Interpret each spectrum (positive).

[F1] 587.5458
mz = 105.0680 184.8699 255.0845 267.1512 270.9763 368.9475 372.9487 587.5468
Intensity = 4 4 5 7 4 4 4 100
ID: Tentative composition C36H72N2NaO2+. This ion alone may not settle the call. Retention 484 s.

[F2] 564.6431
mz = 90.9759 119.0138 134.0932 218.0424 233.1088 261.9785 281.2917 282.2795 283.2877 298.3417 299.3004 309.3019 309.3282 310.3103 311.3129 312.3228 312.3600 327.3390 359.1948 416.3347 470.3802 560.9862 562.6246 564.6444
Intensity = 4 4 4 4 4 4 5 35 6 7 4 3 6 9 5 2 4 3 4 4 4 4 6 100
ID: Tentative composition C39H82N+. Retention 499 s.

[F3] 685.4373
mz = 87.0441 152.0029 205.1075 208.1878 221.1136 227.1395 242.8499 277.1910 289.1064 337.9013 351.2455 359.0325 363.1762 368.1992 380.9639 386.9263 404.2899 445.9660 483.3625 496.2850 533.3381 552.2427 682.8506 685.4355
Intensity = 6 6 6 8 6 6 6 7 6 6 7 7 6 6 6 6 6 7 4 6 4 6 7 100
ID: Tentative composition C42H63NaO4P+. This ion alone may not settle the call. Retention 500 s.

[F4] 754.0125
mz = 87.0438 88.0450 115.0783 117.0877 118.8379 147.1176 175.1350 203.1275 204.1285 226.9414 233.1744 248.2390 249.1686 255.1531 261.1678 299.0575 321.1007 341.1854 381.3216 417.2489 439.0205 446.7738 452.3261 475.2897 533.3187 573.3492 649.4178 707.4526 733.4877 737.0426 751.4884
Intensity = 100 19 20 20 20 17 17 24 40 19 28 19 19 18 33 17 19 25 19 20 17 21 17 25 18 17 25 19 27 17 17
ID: Low-mass fragments fit 147.1176 C11H15+, 87.0438 C4H7O2+. Formula: undetermined. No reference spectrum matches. Retention 512 s.

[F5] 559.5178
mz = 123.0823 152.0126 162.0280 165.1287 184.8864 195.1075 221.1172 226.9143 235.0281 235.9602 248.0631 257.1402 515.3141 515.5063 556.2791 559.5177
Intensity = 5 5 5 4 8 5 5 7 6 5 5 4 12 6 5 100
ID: Composition C34H68N2NaO2+; not identified further. This ion alone may not settle the call. Retention 516 s.

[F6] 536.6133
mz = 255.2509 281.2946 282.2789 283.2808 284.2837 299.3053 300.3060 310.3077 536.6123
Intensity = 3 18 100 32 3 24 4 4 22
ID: Tentative composition C37H78N+. Much of the strong signal is not assigned to this ion. Retention 518 s.

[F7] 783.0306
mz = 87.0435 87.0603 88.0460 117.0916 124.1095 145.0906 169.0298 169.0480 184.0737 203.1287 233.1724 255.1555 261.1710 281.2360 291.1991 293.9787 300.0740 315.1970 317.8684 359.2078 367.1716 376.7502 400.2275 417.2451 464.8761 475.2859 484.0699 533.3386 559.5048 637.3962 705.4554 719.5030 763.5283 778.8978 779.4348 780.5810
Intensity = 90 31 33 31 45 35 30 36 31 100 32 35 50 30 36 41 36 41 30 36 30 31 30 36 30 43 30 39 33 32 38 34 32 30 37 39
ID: Low-mass fragments fit 117.0916 C6H13O2+, 87.0435 C4H7O2+. Formula: undetermined. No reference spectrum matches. Retention 518 s.

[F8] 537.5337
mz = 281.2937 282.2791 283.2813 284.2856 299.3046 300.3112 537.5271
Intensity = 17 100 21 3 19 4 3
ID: Tentatively N-[2-(hexadecanoylamino)ethyl]hexadecanamide, CCCCCCCCCCCCCCCC(=O)NCCNC(=O)CCCCCCCCCCCCCCC or a related isomer (C34H68N2O2, [M+H]+). Likely class: Fatty Acyls. Estimated probability 0.68. Retention 520 s.
Possible structures for C34H68N2O2 [M+H]+ (probability): 68% N-[2-(hexadecanoylamino)ethyl]hexadecanamide, CCCCCCCCCCCCCCCC(=O)NCCNC(=O)CCCCCCCCCCCCCCC; 32% not listed
Annotated peaks: 299.3046 C18H39N2O+; 282.2791 C18H36NO+; 281.2937 C18H37N2+

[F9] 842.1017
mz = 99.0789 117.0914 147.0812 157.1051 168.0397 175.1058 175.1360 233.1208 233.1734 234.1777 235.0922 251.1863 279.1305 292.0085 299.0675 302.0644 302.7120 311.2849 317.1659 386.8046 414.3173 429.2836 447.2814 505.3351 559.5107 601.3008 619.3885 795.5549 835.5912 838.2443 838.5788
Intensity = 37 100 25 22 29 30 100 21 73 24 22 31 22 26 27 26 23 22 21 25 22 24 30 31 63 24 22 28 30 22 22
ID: Low-mass fragments fit 168.0397 C6H6N3O3+, 117.0914 C6H13O2+. Formula: undetermined. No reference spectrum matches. Retention 520 s.

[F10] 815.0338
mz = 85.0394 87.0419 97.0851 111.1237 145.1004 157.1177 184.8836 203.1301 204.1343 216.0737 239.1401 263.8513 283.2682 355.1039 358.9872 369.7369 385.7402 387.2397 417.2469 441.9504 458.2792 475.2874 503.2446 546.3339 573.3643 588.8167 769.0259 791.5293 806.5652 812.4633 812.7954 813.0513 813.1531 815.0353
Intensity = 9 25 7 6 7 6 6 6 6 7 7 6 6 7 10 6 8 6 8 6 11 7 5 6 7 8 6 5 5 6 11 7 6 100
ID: Precursor loses CH2O2 to 769.0259. Low-mass fragments fit 85.0394 C3H5N2O+. Formula: undetermined. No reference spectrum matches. Retention 526 s.

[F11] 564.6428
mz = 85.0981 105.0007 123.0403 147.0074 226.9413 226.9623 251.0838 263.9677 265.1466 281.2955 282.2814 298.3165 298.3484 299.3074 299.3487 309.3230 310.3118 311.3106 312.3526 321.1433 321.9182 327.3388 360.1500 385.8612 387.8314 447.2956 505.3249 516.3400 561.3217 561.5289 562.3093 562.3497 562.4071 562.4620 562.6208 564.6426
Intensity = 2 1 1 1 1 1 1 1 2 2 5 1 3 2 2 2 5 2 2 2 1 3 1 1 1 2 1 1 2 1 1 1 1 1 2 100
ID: Tentative composition C39H82N+. Retention 532 s.

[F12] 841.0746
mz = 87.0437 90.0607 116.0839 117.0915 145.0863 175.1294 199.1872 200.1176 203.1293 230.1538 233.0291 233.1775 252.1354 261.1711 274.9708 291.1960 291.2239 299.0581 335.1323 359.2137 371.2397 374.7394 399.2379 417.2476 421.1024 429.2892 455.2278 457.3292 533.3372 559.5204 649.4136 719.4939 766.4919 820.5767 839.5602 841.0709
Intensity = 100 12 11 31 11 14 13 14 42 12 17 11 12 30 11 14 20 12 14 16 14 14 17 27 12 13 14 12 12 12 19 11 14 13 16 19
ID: Low-mass fragments fit 145.0863 C7H13O3+, 117.0915 C6H13O2+, 87.0437 C4H7O2+. Formula: undetermined. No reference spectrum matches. Retention 534 s.

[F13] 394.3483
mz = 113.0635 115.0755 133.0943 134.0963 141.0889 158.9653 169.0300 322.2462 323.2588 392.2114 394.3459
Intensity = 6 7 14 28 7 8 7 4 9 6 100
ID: Composition C28H44N+; not identified further. This scan alone may not settle the call. Retention 534 s.

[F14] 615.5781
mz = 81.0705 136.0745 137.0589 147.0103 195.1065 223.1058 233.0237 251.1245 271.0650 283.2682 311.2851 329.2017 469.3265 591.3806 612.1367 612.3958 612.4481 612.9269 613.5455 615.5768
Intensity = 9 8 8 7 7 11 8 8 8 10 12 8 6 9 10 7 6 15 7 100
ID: Composition C38H76N2NaO2+; not identified further. This ion alone may not settle the call. Retention 536 s.

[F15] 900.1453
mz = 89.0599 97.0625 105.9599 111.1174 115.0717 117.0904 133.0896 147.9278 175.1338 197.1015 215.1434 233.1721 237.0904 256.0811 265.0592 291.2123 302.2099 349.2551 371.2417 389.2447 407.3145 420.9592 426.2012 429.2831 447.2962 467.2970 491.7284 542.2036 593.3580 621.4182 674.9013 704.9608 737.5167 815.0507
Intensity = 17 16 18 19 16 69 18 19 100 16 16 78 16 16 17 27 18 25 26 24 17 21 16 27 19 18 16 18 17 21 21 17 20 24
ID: Low-mass fragments fit 111.1174 C8H15+, 89.0599 C4H9O2+. Commonly read as 89.0599 (polyethylene glycol unit), though other structures fit. Formula: undetermined. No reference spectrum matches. Retention 538 s.

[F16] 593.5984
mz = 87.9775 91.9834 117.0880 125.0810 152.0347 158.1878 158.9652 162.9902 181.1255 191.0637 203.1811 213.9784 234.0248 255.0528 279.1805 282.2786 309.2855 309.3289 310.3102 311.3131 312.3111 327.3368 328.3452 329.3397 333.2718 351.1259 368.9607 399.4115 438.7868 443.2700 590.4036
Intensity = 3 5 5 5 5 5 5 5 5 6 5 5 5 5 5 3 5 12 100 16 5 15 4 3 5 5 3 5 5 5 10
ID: C38H77N2O2+; most likely C38H76N2O2 as [M+H]+. No structure assigned. This scan alone may not settle the call. Estimated probability 0.73. Retention 538 s.
Possible structures for C38H76N2O2 [M+H]+ (probability): 39% CCCCCCCCCCCCCCCCCC(=O)NCCNC(=O)CCCCCCCCCCCCCCCCC; 6% CC(C)CCCCCCCCCCCCCCC(=O)NCCNC(=O)CCCCCCCCCCCCCCC(C)C; 55% not listed
Annotated peaks: 327.3368 C20H43N2O+; 310.3102 C20H40NO+

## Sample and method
Species: Homo sapiens
Instrument: maXis
Study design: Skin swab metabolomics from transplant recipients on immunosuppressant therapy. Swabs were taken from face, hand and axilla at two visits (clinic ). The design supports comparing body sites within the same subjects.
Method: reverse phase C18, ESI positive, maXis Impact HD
Side: Right
Time: clinic visit
Treatment: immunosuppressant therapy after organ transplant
Material: axilla skin swab
Clinical group: transplant recipients, chronic illness
Extract: methanol 100%
Study: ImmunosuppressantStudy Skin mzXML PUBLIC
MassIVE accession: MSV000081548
